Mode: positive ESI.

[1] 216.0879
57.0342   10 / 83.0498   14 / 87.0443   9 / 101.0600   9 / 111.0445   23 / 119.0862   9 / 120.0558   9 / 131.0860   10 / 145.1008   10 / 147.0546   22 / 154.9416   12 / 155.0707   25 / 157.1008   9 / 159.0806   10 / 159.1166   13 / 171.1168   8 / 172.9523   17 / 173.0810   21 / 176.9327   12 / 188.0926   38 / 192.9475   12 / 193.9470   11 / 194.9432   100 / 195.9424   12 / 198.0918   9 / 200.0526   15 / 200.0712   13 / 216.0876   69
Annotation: Mass differences fit CO to 188.0926. Low-mass fragments fit 173.0810 C8H13O4+, 159.0806 C11H11O+, 155.0707 C8H11O3+, 120.0558 C6H6N3+, 111.0445 C6H7O2+, 101.0600 C5H9O2+, 87.0443 C4H7O2+, 83.0498 C5H7O+. Observed at 2.2 min.

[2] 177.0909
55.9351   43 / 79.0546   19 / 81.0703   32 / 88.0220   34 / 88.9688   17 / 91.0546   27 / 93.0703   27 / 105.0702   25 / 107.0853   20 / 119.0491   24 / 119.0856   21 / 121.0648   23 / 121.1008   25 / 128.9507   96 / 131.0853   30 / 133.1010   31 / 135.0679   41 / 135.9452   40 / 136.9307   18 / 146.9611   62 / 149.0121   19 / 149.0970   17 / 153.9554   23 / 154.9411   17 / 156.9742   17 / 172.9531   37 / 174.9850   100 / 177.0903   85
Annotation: Ion formula C11H13O2+; adduct and structure open. Much of the strong signal is not assigned to this ion. Observed at 2.1 min.

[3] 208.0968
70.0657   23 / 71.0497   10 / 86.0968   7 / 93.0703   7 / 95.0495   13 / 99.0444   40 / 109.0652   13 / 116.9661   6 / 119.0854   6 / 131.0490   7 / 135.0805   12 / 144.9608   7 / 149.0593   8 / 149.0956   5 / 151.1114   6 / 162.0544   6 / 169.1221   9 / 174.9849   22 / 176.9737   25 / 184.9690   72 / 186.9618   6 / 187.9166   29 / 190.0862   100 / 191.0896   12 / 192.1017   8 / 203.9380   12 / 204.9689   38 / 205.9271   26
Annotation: Tentative composition C11H14NO3+. Another ion of the same compound would help confirm this. Much of the strong signal is not assigned to this ion. Observed at 1.7 min.

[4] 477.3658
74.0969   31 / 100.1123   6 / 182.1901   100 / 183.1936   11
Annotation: Low-mass fragments fit 100.1123 C6H14N+, 74.0969 C4H12N+. Observed at 2.5 min.

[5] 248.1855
57.0342   6 <C3H5O+> / 59.0498   100 <C3H7O+> / 70.0655   7 <C4H8N+> / 71.0861   7 <C5H11+> / 81.0701   7 <C6H9+> / 88.0759   7 <C4H10NO+> / 93.0702   8 <C7H9+> / 99.0806   7 <C6H11O+> / 105.0699   6 <C8H9+> / 107.0858   8 <C8H11+> / 114.0914   8 <C6H12NO+> / 117.0907   7 <C6H13O2+> / 120.0562   11 / 121.1011   5 <C9H13+> / 132.1019   53 <C6H14NO2+> / 133.1024   5 / 135.0805   5 <C9H11O+> / 143.1065   64 <C8H15O2+> / 144.1101   5 / 145.1008   8 <C11H13+> / 149.0962   5 <C10H13O+ loss of C2H13NO3> / 178.9706   6 / 189.1282   5 / 191.1051   8 / 216.0959   5 / 222.9606   14 / 224.9263   17 / 248.1867   11 <C12H26NO4+ precursor>
Annotation: C12H26NO4+; most likely C12H25NO4 as [M+H]+. No structure assigned. Estimated probability 0.88. Observed at 2.2 min.
Ranked candidates for C12H25NO4 [M+H]+: CCCCCC(=O)OCCN(CCO)CCO (in silico): 0.17; other: 0.83

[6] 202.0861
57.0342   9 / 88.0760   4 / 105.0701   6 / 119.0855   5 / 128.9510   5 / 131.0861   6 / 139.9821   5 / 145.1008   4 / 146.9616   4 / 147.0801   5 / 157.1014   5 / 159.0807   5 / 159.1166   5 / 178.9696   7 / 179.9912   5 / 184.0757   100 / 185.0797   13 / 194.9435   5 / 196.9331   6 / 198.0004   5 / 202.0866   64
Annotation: Mass differences fit H2O to 184.0757. Ranked ion formulas (unconfirmed): C12H12NO2+ 0.91. If right, neutral C12H11NO2, [M+H]+. Under C12H12NO2+: main product ions: 184.0757 C12H10NO+, 159.0807 C11H11O+, 147.0801 C10H11O+, 131.0861 C10H11+, 119.0855 C9H11+, 105.0701 C8H9+, 57.0342 C3H5O+. Observed at 1.9 min.

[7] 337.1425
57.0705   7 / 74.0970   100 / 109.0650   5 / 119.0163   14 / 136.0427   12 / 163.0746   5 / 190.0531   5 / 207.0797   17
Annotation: Low-mass fragments fit 109.0650 C7H9O+, 74.0970 C4H12N+. Observed at 2.4 min.

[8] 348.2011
69.0339   8 <C4H5O+> / 74.0970   69 / 81.0705   13 <C6H9+> / 83.0498   10 <C5H7O+> / 85.0288   8 <C4H5O2+> / 93.0706   9 <C7H9+> / 95.0494   9 <C6H7O+> / 99.0443   14 <C5H7O2+> / 105.0705   8 <C8H9+> / 107.0860   9 <C8H11+> / 109.0655   16 <C7H9O+> / 109.1014   100 <C8H13+> / 110.1050   11 / 119.0856   11 <C9H11+> / 135.0807   12 <C9H11O+> / 145.1012   8 <C11H13+> / 147.0802   8 <C10H11O+> / 151.1118   86 <C10H15O+> / 152.1163   8 / 159.0805   9 <C11H11O+> / 161.0966   9 <C11H13O+> / 169.1222   37 <C10H17O2+> / 173.0962   9 <C12H13O+> / 185.0954   10 / 189.0922   8 <C12H13O2+> / 225.1279   9 / 285.1488   8 / 331.1531   8
Annotation: Tentative composition C16H30NO7+. Estimated probability 0.58. Observed at 2.6 min.

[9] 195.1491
67.0547   6 <C5H7+> / 69.0703   6 <C5H9+> / 70.0657   6 <C4H8N+> / 72.0810   7 <C4H10N+> / 81.0702   6 <C6H9+> / 93.0705   12 <C7H9+> / 95.0860   6 <C7H11+> / 107.0857   15 <C8H11+ loss of C3H8N2O> / 109.0651   6 <C7H9O+ loss of C4H10N2> / 109.1015   35 <C8H13+ loss of C3H6N2O> / 109.9588   6 / 133.1014   6 <C10H13+ loss of CH6N2O> / 135.0806   10 <C9H11O+ loss of C2H8N2> / 135.1169   35 <C10H15+ loss of CH4N2O> / 137.0597   6 / 137.0961   7 <C9H13O+ loss of C2H6N2> / 138.0662   7 / 142.9821   10 / 149.0962   7 <C10H13O+ loss of CH6N2> / 150.9762   5 / 152.1433   57 <C10H18N+ loss of HNCO> / 154.9813   6 / 166.9716   6 / 172.9521   6 / 174.9849   29 / 177.0906   6 / 179.1071   6 / 195.1493   100 <C11H19N2O+ precursor>
Annotation: Tentative composition C11H19N2O+. Estimated probability 0.60. Observed at 2.2 min.

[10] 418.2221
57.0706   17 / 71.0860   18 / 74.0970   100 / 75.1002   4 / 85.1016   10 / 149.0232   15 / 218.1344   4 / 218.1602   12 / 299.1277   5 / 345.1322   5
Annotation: Low-mass fragments fit 85.1016 C6H13+, 74.0970 C4H12N+, 71.0860 C5H11+. Observed at 2.4 min.

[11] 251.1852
57.0341   11 <C3H5O+> / 57.0705   8 <C4H9+> / 59.0498   100 <C3H7O+> / 69.0339   6 <C4H5O+> / 81.0703   8 <C6H9+> / 93.0703   8 <C7H9+> / 95.0856   9 <C7H11+> / 97.0649   7 <C6H9O+> / 104.1072   11 / 105.0700   7 <C8H9+> / 107.0856   8 <C8H11+> / 109.0647   7 <C7H9O+> / 117.0699   7 <C9H9+> / 117.0915   7 <C6H13O2+> / 119.0852   13 <C9H11+> / 121.1014   9 <C9H13+> / 122.9840   10 / 123.0803   8 <C8H11O+> / 131.0854   7 <C10H11+> / 133.1010   9 <C10H13+> / 135.0798   7 / 137.0593   6 / 145.1008   8 / 147.0799   7 / 175.1115   8 / 179.0703   11 / 222.9601   13 / 233.1159   6
Annotation: Tentative composition C12H27O5+. Estimated probability 0.60. Observed at 2.2 min.
Ranked candidates for C12H26O5 [M+H]+: Tetrapropylene glycol, CC(O)COC(C)COC(C)COC(C)CO: 0.38; other: 0.62

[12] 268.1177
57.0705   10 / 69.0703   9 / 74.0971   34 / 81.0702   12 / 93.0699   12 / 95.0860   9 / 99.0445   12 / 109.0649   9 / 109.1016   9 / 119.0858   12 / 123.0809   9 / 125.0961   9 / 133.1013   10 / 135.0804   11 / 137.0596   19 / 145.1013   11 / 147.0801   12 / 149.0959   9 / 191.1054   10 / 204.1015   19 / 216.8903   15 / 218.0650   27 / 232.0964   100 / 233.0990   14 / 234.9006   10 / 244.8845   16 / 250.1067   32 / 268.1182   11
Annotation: Ion formula C13H18NO5+; adduct and structure open. Observed at 2.1 min.

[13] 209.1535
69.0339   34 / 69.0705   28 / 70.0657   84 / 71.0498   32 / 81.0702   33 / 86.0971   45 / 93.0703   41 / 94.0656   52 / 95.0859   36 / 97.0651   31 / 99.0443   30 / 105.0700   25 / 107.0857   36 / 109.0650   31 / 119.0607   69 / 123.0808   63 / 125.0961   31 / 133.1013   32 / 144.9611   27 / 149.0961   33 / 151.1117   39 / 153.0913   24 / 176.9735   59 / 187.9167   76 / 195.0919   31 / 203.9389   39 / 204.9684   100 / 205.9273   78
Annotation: Mass differences fit C4H8 to 153.0913. Low-mass fragments fit 153.0913 C9H13O2+, 151.1117 C10H15O+, 149.0961 C10H13O+, 133.1013 C10H13+, 125.0961 C8H13O+, 123.0808 C8H11O+, 109.0650 C7H9O+, 107.0857 C8H11+, 105.0700 C8H9+, 99.0443 C5H7O2+, 97.0651 C6H9O+, 95.0859 C7H11+, 93.0703 C7H9+, 86.0971 C5H12N+, 81.0702 C6H9+, 69.0705 C5H9+, 69.0339 C4H5O+. Observed at 2.3 min.

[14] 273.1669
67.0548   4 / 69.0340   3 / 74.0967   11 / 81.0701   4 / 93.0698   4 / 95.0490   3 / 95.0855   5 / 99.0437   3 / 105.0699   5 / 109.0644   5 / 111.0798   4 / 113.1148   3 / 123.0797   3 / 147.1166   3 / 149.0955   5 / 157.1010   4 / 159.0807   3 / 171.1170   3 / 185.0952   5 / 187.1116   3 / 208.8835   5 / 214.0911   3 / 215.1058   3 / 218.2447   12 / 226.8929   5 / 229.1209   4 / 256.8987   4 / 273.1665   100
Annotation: Ion formula C12H26NaO5+; adduct and structure open. Another ion of the same compound would help confirm this. Observed at 2.2 min.

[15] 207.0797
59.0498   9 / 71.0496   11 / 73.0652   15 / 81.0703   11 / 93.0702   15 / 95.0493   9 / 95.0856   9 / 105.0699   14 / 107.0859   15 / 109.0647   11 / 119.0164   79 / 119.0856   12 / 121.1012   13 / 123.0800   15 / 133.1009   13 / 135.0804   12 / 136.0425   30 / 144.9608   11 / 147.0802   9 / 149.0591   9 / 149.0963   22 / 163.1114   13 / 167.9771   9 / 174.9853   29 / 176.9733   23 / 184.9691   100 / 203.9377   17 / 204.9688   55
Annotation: Low-mass fragments fit 119.0856 C9H11+, 105.0699 C8H9+, 95.0856 C7H11+, 93.0702 C7H9+, 81.0703 C6H9+, 73.0652 C4H9O+, 71.0496 C4H7O+, 59.0498 C3H7O+. Observed at 2.4 min.

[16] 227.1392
55.9350   8 / 57.0704   9 <C4H9+> / 68.0498   14 <C4H6N+> / 69.0703   11 <C5H9+> / 70.0655   9 <C4H8N+> / 72.9375   11 / 81.0700   10 <C6H9+> / 86.0605   37 <C4H8NO+> / 86.0969   100 <C5H12N+> / 95.0858   10 <C7H11+> / 113.9635   13 / 114.0552   28 <C5H8NO2+> / 136.9311   10 / 153.1391   7 <C9H17N2+ loss of C2H2O3> / 154.9412   15 / 154.9809   16 / 166.1224   8 <C10H16NO+ loss of CH3NO2> / 172.9516   17 / 187.9163   11 / 188.9242   9 / 199.0074   15 / 203.9376   8 / 204.9685   10 / 205.9265   12 / 205.9870   8 / 206.8896   9 / 216.8904   8 / 227.1395   78 <C11H19N2O3+ precursor>
Annotation: C11H19N2O3+; most likely C11H18N2O3 as [M+H]+. No structure assigned. Class: Carboxylic acids and derivatives. This scan alone may not settle the call. Estimated probability 0.92. Observed at 0.5 min.
Ranked candidates for C11H18N2O3 [M+H]+: CC(C)CC1NC(=O)C2C(O)CCN2C1=O: 0.10; cyclo(L-Leu-L-4-Hyp), CC(C)CC1NC(=O)C2CC(O)CN2C1=O: 0.03; CC(C)CC1N=C(O)C2CCC(O)N2C1=O: 0.03; other: 0.84

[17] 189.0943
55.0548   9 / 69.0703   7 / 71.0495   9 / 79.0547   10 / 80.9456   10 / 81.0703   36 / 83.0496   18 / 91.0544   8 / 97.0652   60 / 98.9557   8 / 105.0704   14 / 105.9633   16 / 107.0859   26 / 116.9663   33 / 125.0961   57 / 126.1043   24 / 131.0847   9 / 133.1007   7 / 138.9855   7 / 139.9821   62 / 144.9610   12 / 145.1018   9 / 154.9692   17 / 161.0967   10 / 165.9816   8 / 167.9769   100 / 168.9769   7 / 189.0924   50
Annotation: Low-mass fragments fit 125.0961 C8H13O+, 97.0652 C6H9O+, 83.0496 C5H7O+, 81.0703 C6H9+, 71.0495 C4H7O+, 69.0703 C5H9+, 55.0548 C4H7+. Observed at 2.4 min.

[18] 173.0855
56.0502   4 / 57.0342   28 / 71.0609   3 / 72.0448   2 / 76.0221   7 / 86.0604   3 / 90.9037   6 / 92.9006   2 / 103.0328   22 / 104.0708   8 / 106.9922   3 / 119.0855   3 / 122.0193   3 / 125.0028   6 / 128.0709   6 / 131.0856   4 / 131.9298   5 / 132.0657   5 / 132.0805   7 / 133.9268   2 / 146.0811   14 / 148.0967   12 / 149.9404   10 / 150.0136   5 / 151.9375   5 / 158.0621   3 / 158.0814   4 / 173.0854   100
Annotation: Tentative composition C6H13N4S+. This spectrum alone may not be enough to confirm it. Observed at 2.1 min.

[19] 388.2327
57.0704   7 <C4H9+> / 74.0970   100 <C4H12N+> / 89.0600   16 <C4H9O2+> / 133.0860   8 <C6H13O3+> / 149.0229   8 <C8H5O3+> / 303.3353   5
Annotation: Tentative composition C19H34NO7+. Estimated probability 0.85. Observed at 2.0 min.

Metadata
Source given for the study: environmental samples
Instrument: Q Exactive HF
Preparation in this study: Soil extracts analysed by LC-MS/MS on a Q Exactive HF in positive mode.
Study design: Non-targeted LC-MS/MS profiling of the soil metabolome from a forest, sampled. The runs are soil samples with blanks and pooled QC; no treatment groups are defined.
Method: positive mode LC-MS/MS, Q Exactive HF
Material: forest soil
Setting: forest
Study: Tuebingen Forest Soil Meta-Metabolome
